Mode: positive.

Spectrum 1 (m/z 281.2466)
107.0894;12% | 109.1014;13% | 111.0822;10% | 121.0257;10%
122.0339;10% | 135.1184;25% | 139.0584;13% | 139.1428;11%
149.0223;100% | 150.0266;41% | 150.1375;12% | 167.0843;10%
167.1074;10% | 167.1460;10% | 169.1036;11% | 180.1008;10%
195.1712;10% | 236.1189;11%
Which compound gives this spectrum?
Small ions: 135.1184 C10H15+, 111.0822 C7H11O+. No confident formula. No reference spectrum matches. RT = 10.7 min

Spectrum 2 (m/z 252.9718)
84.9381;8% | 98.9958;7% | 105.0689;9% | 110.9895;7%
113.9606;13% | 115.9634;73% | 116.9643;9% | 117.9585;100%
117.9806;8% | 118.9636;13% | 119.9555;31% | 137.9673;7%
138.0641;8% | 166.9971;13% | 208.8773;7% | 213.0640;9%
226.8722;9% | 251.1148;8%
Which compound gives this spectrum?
Likely inorganic or metal-containing ion. This scan alone may not settle the call. RT = 8.0 min

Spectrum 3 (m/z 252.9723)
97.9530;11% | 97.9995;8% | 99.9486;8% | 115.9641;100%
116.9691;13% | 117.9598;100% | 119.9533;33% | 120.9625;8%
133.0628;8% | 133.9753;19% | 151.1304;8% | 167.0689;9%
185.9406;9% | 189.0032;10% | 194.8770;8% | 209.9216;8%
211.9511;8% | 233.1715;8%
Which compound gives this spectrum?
Likely inorganic or metal-containing ion. This scan alone may not settle the call. RT = 16.0 min

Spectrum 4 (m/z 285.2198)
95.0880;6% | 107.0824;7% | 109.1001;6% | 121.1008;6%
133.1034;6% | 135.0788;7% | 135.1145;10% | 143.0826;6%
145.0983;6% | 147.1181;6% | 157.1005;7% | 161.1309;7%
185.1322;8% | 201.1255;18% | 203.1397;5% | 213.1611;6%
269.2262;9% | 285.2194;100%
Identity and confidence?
Ion formula probably C20H29O+. This scan alone may not settle the call. RT = 10.8 min.
Peaks:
m/z 109.1001 C8H13+
m/z 121.1008 C9H13+
m/z 135.0788 C9H11O+
m/z 147.1181 C11H15+
m/z 157.1005 C12H13+
m/z 161.1309 C12H17+
m/z 185.1322 C14H17+
m/z 201.1255 C14H17O+ (loss of C6H12)
m/z 285.2194 C20H29O+ precursor

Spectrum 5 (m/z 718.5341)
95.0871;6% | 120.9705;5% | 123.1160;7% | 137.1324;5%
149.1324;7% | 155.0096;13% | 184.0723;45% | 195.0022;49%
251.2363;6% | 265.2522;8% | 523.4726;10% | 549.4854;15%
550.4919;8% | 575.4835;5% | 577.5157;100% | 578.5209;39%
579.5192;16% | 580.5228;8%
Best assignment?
Ion formula probably C39H77NO8P+. Class: Glycerophospholipids. RT = 11.1 min.
Peaks:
m/z 95.0871 C7H11+
m/z 123.1160 C9H15+
m/z 137.1324 C10H17+
m/z 149.1324 C11H17+
m/z 155.0096 C3H8O5P+
m/z 184.0723 C5H15NO4P+
m/z 251.2363 C17H31O+
m/z 265.2522 C18H33O+
m/z 523.4726 C33H63O4+
m/z 550.4919 C31H69NO4P+
m/z 577.5157 C37H69O4+

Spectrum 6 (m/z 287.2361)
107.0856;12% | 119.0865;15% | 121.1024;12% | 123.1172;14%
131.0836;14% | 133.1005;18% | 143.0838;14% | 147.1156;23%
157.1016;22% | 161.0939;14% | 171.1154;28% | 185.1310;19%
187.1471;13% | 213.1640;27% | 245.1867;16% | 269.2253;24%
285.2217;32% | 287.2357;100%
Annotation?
The ion is C20H31O+. RT = 14.9 min.
Peaks:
m/z 107.0856 C8H11+
m/z 119.0865 C9H11+
m/z 121.1024 C9H13+
m/z 123.1172 C9H15+
m/z 133.1005 C10H13+
m/z 143.0838 C11H11+
m/z 147.1156 C11H15+
m/z 157.1016 C12H13+
m/z 171.1154 C13H15+
m/z 185.1310 C14H17+
m/z 187.1471 C14H19+
m/z 213.1640 C16H21+ (loss of C4H10O)
m/z 269.2253 C20H29+ (loss of H2O)
m/z 287.2357 C20H31O+ precursor

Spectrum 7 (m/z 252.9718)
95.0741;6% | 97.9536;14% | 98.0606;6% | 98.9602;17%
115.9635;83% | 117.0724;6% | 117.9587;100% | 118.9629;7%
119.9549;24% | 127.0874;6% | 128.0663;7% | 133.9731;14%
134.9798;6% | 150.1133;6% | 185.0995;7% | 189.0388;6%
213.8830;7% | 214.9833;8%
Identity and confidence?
Likely inorganic or metal-containing ion. This scan alone may not settle the call. RT = 12.0 min

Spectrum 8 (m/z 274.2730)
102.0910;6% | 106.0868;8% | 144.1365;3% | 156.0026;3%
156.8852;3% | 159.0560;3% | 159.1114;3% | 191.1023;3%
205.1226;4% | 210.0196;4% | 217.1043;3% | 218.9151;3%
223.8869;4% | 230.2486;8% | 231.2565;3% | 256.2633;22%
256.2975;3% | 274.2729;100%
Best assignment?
Ion formula probably C16H36NO2+. RT = 10.0 min

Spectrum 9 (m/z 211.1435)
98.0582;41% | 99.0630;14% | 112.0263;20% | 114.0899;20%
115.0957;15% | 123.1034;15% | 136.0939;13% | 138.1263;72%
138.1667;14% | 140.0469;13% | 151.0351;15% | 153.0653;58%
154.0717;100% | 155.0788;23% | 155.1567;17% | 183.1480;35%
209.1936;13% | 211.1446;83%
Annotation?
Ion formula probably C11H19N2O2+. Some main peaks are unassigned, so the spectrum may be mixed. RT = 17.6 min

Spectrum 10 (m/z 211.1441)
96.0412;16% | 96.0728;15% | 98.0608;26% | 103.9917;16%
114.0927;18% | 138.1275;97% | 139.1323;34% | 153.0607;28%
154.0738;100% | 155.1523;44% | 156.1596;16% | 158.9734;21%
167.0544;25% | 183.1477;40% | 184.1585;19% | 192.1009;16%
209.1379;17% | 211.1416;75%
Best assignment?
[M+H]+ of C11H18N2O2; a weak lead is Cyclo(proline-leucine), CC(C)CC1NC(=O)C2CCCN2C1=O or something close to it. Some main peaks are unassigned, so the spectrum may be mixed. RT = 13.4 min

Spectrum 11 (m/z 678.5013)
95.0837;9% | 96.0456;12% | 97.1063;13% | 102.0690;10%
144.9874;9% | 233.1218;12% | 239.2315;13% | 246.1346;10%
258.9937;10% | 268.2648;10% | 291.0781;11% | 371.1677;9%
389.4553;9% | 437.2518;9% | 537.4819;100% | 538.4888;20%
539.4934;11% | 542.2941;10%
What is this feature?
Likely formula C36H72NO8P ([M+H]+, ion C36H73NO8P+). Class: Glycerophospholipids. RT = 10.3 min.
Peaks:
m/z 95.0837 C7H11+
m/z 96.0456 C5H6NO+
m/z 246.1346 C11H20NO5+
m/z 268.2648 C17H34NO+

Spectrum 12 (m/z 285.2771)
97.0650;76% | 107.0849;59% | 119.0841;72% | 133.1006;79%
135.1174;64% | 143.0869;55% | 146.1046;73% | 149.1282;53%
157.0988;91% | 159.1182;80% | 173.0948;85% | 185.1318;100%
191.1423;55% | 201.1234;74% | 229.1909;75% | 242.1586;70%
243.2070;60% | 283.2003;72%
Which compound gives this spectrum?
Ion formula probably C18H37O2+. This scan alone may not settle the call. Some main peaks are unassigned, so the spectrum may be mixed. RT = 14.8 min

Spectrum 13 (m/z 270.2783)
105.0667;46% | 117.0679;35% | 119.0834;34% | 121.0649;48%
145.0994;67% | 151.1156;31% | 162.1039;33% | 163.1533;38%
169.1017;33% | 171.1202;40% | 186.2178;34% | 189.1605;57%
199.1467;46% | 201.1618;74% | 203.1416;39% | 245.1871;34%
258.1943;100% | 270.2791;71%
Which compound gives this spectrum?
No confident formula. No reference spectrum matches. RT = 7.0 min

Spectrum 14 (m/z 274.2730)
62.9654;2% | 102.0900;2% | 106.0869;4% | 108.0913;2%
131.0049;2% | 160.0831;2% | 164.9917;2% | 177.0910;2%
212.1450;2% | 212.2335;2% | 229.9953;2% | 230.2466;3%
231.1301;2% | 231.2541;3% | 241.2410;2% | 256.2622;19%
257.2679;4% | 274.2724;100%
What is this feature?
Ion formula probably C16H36NO2+. RT = 6.0 min.
Peaks:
m/z 102.0900 C5H12NO+
m/z 106.0869 C4H12NO2+
m/z 230.2466 C14H32NO+ (loss of C2H4O)
m/z 256.2622 C16H34NO+ (loss of H2O)
m/z 274.2724 C16H36NO2+ precursor

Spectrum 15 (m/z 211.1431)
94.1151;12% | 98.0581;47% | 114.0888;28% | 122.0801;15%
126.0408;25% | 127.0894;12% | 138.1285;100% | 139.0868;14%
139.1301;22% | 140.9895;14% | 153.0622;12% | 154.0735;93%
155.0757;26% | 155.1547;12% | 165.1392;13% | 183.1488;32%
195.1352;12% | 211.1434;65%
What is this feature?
[M+H]+ of C11H18N2O2; a weak lead is Cyclo(proline-leucine), CC(C)CC1NC(=O)C2CCCN2C1=O or something close to it. RT = 9.6 min

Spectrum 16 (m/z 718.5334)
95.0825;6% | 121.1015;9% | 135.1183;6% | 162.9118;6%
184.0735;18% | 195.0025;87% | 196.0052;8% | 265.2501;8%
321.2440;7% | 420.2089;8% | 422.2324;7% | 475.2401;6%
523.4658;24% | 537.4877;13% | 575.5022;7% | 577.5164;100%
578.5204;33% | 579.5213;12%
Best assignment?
Ion formula probably C39H77NO8P+. RT = 10.6 min.
Peaks:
m/z 121.1015 C9H13+
m/z 135.1183 C10H15+
m/z 184.0735 C5H15NO4P+
m/z 265.2501 C18H33O+
m/z 321.2440 C20H33O3+
m/z 422.2324 C19H37NO7P+
m/z 537.4877 C34H65O4+
m/z 577.5164 C37H69O4+

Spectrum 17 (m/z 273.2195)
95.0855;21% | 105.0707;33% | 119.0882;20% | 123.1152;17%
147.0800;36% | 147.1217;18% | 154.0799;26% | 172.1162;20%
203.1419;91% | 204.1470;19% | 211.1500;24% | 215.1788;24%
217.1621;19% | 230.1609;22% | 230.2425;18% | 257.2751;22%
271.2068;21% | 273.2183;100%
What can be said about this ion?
Ion formula probably C19H29O+. RT = 14.8 min

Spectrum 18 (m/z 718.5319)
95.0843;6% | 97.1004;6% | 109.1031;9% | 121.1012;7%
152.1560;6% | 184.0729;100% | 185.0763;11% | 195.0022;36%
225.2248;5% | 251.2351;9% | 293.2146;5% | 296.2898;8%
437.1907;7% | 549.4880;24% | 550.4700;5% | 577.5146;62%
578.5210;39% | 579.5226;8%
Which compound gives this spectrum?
Ion formula probably C39H77NO8P+. RT = 14.5 min.
Peaks:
m/z 95.0843 C7H11+
m/z 97.1004 C7H13+
m/z 109.1031 C8H13+
m/z 121.1012 C9H13+
m/z 184.0729 C5H15NO4P+
m/z 251.2351 C17H31O+
m/z 549.4880 C35H65O4+

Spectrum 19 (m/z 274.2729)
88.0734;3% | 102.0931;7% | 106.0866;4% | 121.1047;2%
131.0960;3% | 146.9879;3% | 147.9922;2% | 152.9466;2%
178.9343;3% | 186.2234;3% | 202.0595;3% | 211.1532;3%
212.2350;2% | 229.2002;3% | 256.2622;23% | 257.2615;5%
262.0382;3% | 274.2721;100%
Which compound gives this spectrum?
Ion formula probably C16H36NO2+. RT = 14.0 min

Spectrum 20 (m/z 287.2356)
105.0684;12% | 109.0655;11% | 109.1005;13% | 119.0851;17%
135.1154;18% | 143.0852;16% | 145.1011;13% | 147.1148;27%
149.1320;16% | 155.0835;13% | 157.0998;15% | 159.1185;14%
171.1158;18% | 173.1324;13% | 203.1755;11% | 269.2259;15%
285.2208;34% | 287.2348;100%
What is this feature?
The ion is C20H31O+. RT = 10.9 min.
Peaks:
m/z 105.0684 C8H9+
m/z 109.0655 C7H9O+
m/z 109.1005 C8H13+
m/z 119.0851 C9H11+
m/z 135.1154 C10H15+
m/z 143.0852 C11H11+
m/z 145.1011 C11H13+
m/z 149.1320 C11H17+
m/z 157.0998 C12H13+
m/z 159.1185 C12H15+
m/z 171.1158 C13H15+
m/z 173.1324 C13H17+
m/z 269.2259 C20H29+ (loss of H2O)
m/z 287.2348 C20H31O+ precursor

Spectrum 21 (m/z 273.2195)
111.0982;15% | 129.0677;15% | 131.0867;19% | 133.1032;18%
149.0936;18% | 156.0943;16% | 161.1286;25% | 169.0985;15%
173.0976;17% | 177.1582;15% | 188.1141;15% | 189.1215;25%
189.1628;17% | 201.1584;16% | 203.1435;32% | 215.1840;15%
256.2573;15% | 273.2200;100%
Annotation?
Ion formula probably C19H29O+. This scan alone may not settle the call. Some main peaks are unassigned, so the spectrum may be mixed. RT = 10.8 min

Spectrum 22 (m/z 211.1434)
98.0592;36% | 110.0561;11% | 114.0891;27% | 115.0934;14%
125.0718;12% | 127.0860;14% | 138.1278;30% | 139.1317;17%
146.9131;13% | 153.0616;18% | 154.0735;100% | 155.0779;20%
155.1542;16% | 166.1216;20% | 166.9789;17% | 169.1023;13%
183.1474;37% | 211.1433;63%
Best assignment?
[M+H]+ of C11H18N2O2; a weak lead is Cyclo(proline-leucine), CC(C)CC1NC(=O)C2CCCN2C1=O or something close to it. RT = 17.1 min.
Structure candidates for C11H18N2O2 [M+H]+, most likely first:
Cyclo(proline-leucine), CC(C)CC1NC(=O)C2CCCN2C1=O: 0.56
other: 0.44
Peaks:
m/z 98.0592 C5H8NO+
m/z 125.0718 C6H9N2O+ (loss of C5H10O)
m/z 127.0860 C6H11N2O+ (loss of C5H8O)
m/z 138.1278 C9H16N+ (loss of C2H3NO2)
m/z 155.1542 C9H19N2+ (loss of C2O2)
m/z 166.1216 C10H16NO+ (loss of CH3NO)
m/z 183.1474 C10H19N2O+ (loss of CO)
m/z 211.1433 C11H19N2O2+ precursor

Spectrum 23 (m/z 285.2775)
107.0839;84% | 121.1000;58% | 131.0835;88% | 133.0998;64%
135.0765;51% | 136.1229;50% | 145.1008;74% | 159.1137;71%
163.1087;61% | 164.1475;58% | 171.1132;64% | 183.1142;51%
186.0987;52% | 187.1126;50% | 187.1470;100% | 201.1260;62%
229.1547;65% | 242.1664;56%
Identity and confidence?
Ion formula probably C18H37O2+. This scan alone may not settle the call. RT = 6.8 min

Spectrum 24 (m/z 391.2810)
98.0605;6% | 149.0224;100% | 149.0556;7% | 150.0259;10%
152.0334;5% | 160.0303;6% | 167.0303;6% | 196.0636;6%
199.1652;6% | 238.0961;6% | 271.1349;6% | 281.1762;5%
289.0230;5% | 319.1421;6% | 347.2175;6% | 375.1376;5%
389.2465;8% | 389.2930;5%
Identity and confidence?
Ion formula probably C24H39O4+. RT = 11.1 min.
Peaks:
m/z 149.0224 C8H5O3+
m/z 281.1762 C16H25O4+

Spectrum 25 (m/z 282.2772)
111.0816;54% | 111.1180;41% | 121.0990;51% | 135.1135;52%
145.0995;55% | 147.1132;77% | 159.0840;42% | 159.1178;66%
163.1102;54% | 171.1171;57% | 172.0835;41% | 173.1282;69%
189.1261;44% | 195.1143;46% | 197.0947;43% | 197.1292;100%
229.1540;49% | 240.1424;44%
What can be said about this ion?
Ion formula probably C18H36NO+. May be an in-source fragment. Some main peaks are unassigned, so the spectrum may be mixed. RT = 14.9 min

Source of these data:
Mass spectrometer: maXis
Study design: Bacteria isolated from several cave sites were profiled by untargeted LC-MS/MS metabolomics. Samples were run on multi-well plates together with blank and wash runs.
Run type: blank
Title: Cave Bacteria Metabolic Profiling
Accession: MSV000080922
